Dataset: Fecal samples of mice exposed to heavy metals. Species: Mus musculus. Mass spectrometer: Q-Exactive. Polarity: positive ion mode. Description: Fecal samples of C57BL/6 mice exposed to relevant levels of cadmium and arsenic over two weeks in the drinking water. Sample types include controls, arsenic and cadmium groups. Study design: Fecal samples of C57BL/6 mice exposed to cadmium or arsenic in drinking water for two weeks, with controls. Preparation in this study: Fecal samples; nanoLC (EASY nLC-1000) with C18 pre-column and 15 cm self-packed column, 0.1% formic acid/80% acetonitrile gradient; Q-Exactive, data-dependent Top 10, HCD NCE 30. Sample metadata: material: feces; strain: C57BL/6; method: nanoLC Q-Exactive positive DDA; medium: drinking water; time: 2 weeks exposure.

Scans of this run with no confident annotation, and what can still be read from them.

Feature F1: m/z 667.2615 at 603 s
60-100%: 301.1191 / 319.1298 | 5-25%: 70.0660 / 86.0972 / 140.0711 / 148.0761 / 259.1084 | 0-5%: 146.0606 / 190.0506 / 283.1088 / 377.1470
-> Small ions: 86.0972 C5H12N+, 70.0660 C4H8N+.

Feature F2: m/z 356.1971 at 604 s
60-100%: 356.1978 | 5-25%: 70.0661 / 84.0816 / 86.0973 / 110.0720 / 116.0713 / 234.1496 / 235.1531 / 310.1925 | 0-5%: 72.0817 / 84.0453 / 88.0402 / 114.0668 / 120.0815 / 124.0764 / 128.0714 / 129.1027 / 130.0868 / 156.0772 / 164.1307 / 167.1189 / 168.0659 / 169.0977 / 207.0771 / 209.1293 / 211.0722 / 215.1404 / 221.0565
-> Losses from the precursor: CH2O2 to 310.1925. Candidate ion formulas, none certain: C20H26N3O3+ (score 0.85, explains 86%). If right, neutral C20H25N3O3, [M+H]+. Under C20H26N3O3+: fragment formulas: 310.1925 C19H24N3O+, 234.1496 C14H20NO2+, 215.1404 C10H19N2O3+, 209.1293 C11H17N2O2+, 207.0771 C10H11N2O3+, 169.0977 C8H13N2O2+, 168.0659 C8H10NO3+, 167.1189 C9H15N2O+, 156.0772 C6H10N3O2+, 130.0868 C6H12NO2+, 129.1027 C6H13N2O+, 128.0714 C6H10NO2+, 124.0764 C7H10NO+, 120.0815 C8H10N+, 116.0713 C5H10NO2+, 114.0668 C4H8N3O+, 110.0720 C5H8N3+, 88.0402 C3H6NO2+, 86.0973 C5H12N+, 84.0816 C5H10N+, 84.0453 C4H6NO+, 72.0817 C4H10N+, 70.0661 C4H8N+.

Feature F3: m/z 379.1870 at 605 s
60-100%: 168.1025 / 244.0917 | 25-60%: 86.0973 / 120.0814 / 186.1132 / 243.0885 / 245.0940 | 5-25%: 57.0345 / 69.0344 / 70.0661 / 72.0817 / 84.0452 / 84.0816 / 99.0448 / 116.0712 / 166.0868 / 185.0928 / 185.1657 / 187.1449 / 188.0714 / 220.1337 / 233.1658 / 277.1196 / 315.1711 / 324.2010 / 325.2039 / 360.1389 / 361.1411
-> Best ion formula, uncertain: C19H27N2O6+.
Fragment ions: 315.1711 C18H23N2O3+ (CH2O2 + H2O lost) | 277.1196 C14H17N2O4+ (C5H10O2 lost) | 245.0940 C13H13N2O3+ (C6H14O3 lost) | 243.0885 C11H15O6+ (C8H12N2 lost) | 233.1658 C14H21N2O+ (C5H6O5 lost) | 220.1337 C13H18NO2+ (C6H9NO4 lost) | 188.0714 C11H10NO2+ (C8H17NO4 lost) | 187.1449 C9H19N2O2+ (C10H8O4 lost) | 186.1132 C9H16NO3+ (C10H11NO3 lost) | 185.1657 C10H21N2O+ (C9H6O5 lost) | 185.0928 C8H13N2O3+ (C11H14O3 lost) | 168.1025 C9H14NO2+ | 166.0868 C9H12NO2+ | 120.0814 C8H10N+ | 116.0712 C5H10NO2+ | 99.0448 C5H7O2+ | 86.0973 C5H12N+ | 84.0816 C5H10N+ | 84.0452 C4H6NO+ | 72.0817 C4H10N+ | 70.0661 C4H8N+ | 69.0344 C4H5O+ | 57.0345 C3H5O+

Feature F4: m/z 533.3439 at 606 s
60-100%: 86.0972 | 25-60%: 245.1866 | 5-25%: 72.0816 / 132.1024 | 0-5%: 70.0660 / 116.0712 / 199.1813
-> Small ions: 86.0972 C5H12N+, 72.0816 C4H10N+. Candidate ion formulas, none certain: C26H49N2O9+ (score 0.22, explains 86%).

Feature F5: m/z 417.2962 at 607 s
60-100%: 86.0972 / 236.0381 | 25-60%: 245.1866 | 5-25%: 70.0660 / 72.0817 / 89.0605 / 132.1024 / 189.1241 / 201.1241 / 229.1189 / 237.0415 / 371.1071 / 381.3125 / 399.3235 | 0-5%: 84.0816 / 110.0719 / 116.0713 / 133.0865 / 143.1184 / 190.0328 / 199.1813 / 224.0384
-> Small ions: 89.0605 C4H9O2+, 86.0972 C5H12N+, 72.0817 C4H10N+, 70.0660 C4H8N+.

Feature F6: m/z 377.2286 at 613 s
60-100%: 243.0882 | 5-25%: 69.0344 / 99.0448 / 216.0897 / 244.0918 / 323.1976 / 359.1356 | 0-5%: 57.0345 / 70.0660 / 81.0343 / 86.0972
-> Losses from the precursor: 3 H2O to 323.1976. Small ions: 99.0448 C5H7O2+, 69.0344 C4H5O+.

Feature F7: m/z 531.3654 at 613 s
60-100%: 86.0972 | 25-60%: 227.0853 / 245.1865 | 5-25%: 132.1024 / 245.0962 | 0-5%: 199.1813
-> Best ion formula, uncertain: C27H51N2O8+. Another ion of the same compound would help confirm this.
Fragment ions: 245.1865 C12H25N2O3+ | 245.0962 C18H13O+ | 199.1813 C11H23N2O+ | 132.1024 C6H14NO2+ | 86.0972 C5H12N+

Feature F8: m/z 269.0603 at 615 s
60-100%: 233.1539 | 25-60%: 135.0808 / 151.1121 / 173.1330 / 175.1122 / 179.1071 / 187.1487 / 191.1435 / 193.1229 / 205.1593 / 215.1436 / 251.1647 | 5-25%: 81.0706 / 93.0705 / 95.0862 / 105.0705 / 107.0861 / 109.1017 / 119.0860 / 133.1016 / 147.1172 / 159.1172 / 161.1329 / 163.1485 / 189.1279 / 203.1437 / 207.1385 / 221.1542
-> Small ions: 133.1016 C10H13+, 119.0860 C9H11+, 107.0861 C8H11+, 105.0705 C8H9+, 95.0862 C7H11+, 93.0705 C7H9+, 81.0706 C6H9+.

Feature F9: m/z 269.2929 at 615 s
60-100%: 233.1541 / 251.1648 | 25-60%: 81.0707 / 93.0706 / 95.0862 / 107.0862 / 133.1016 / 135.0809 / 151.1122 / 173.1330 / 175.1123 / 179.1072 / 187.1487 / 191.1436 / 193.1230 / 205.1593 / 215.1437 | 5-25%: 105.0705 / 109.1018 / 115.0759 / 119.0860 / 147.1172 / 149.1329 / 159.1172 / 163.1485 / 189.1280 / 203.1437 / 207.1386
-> Not annotated.

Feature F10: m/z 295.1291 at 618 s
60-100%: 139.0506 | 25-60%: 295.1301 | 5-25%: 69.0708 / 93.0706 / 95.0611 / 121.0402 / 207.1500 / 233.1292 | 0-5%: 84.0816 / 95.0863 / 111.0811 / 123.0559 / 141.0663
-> C14H19N2O5+; most likely C14H18N2O5 as [M+H]+. No structure assigned.
Fragment ions: 295.1301 C14H19N2O5+ precursor | 233.1292 C13H17N2O2+ (CH2O3 lost) | 207.1500 C12H19N2O+ (C2O4 lost) | 141.0663 C6H9N2O2+ (C8H10O3 lost) | 139.0506 C6H7N2O2+ (C8H12O3 lost) | 123.0559 C6H7N2O+ (C8H12O4 lost) | 121.0402 C6H5N2O+ (C8H14O4 lost) | 95.0611 C5H7N2+ | 93.0706 C7H9+ | 69.0708 C5H9+

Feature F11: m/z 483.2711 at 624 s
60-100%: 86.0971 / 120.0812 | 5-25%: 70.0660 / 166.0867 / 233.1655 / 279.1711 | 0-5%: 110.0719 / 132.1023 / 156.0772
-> Small ions: 120.0812 C8H10N+, 86.0971 C5H12N+, 70.0660 C4H8N+.

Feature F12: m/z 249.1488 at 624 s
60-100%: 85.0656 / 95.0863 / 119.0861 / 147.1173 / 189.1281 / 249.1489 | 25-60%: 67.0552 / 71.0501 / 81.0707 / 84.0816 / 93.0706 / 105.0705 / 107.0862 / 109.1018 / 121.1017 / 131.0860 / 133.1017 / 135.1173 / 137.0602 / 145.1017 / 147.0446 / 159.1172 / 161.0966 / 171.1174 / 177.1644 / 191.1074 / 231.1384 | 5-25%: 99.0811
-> Losses from the precursor: H2O to 231.1384, C2H4O2 to 189.1281. Small ions: 171.1174 C13H15+, 159.1172 C12H15+, 147.1173 C11H15+, 145.1017 C11H13+, 135.1173 C10H15+, 133.1017 C10H13+, 131.0860 C10H11+, 121.1017 C9H13+, 119.0861 C9H11+, 109.1018 C8H13+, 107.0862 C8H11+, 105.0705 C8H9+, 99.0811 C6H11O+, 95.0863 C7H11+, 93.0706 C7H9+, 85.0656 C5H9O+, 84.0816 C5H10N+, 81.0707 C6H9+, 71.0501 C4H7O+, 67.0552 C5H7+.

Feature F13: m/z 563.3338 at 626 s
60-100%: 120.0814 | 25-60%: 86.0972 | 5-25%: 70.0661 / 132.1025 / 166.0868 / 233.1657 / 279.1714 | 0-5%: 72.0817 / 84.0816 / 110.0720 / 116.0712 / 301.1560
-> Small ions: 120.0814 C8H10N+, 86.0972 C5H12N+, 70.0661 C4H8N+. Candidate ion formulas, none certain: C30H47N2O8+ (score 0.48, explains 89%).

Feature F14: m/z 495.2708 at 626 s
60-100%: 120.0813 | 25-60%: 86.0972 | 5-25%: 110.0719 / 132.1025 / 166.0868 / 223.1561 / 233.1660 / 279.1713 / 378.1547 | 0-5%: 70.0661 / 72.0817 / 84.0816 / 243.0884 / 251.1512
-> Small ions: 120.0813 C8H10N+, 110.0719 C5H8N3+, 86.0972 C5H12N+.

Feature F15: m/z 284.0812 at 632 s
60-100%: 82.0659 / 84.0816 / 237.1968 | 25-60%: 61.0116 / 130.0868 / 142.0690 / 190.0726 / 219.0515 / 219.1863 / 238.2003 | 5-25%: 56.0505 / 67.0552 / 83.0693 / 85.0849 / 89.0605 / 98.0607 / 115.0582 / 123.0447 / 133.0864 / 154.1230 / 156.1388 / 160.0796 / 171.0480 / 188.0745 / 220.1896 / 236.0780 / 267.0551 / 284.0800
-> Losses from the precursor: NH3 to 267.0551. Small ions: 123.0447 C7H7O2+, 98.0607 C5H8NO+, 89.0605 C4H9O2+, 84.0816 C5H10N+, 82.0659 C5H8N+, 67.0552 C5H7+, 56.0505 C3H6N+.

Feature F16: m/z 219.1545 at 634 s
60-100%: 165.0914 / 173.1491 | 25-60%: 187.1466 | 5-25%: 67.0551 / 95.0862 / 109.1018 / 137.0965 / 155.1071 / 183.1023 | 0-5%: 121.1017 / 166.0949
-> Losses from the precursor: CH2O2 to 173.1491.

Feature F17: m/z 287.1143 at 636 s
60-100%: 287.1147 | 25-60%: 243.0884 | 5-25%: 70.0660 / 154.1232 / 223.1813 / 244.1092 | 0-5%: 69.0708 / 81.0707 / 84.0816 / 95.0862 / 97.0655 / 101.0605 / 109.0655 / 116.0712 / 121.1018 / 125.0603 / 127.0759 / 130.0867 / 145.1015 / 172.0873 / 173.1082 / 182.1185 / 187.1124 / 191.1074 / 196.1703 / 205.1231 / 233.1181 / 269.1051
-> Tentatively 10-(2-hydroxyethyl)-7,8-dimethylbenzo[g]pteridine-2,4-dione, Cc1cc2nc3c(=O)[nH]c(=O)nc-3n(CCO)c2cc1C or a related isomer (C14H14N4O3, [M+H]+).
Fragment ions: 287.1147 C14H15N4O3+ precursor | 269.1051 C14H13N4O2+ (H2O lost) | 244.1092 C13H14N3O2+ (HNCO lost) | 243.0884 C12H11N4O2+ (C2H4O lost) | 191.1074 C12H15O2+ (C2N4O lost) | 173.1082 C11H13N2+ (C3H2N2O3 lost) | 172.0873 C10H10N3+ (C4H5NO3 lost) | 145.1015 C11H13+ (C3H2N4O3 lost) | 127.0759 C7H11O2+ (C7H4N4O lost) | 125.0603 C7H9O2+ (C7H6N4O lost) | 116.0712 C5H10NO2+ (C9H5N3O lost) | 109.0655 C7H9O+ (C7H6N4O2 lost) | 101.0605 C5H9O2+ (C9H6N4O lost) | 97.0655 C6H9O+ (C8H6N4O2 lost) | 95.0862 C7H11+ (C7H4N4O3 lost) | 84.0816 C5H10N+ | 81.0707 C6H9+ | 70.0660 C4H8N+ | 69.0708 C5H9+
Chance of each structure for C14H14N4O3 [M+H]+: 10-(2-hydroxyethyl)-7,8-dimethylbenzo[g]pteridine-2,4-dione, Cc1cc2nc3c(=O)[nH]c(=O)nc-3n(CCO)c2cc1C, p=38% | not listed, p=62%

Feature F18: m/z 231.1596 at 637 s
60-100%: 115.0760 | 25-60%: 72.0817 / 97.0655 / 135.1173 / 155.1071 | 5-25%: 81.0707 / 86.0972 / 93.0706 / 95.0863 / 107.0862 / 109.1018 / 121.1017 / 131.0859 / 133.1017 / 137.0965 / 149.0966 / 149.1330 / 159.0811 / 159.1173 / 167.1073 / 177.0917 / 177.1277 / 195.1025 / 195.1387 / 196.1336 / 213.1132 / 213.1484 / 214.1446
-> Losses from the precursor: 2 H2O to 195.1387, 3 H2O to 177.1277. Small ions: 115.0760 C6H11O2+, 109.1018 C8H13+, 97.0655 C6H9O+, 95.0863 C7H11+, 86.0972 C5H12N+, 81.0707 C6H9+, 72.0817 C4H10N+.

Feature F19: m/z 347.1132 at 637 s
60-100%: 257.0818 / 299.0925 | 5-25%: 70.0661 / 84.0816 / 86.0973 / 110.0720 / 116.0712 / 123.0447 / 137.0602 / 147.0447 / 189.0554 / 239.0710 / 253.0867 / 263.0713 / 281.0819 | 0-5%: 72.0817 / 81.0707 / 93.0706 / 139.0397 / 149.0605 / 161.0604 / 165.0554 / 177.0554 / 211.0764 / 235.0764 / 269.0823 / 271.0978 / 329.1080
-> Small ions: 123.0447 C7H7O2+, 116.0712 C5H10NO2+, 86.0973 C5H12N+, 84.0816 C5H10N+, 70.0661 C4H8N+.
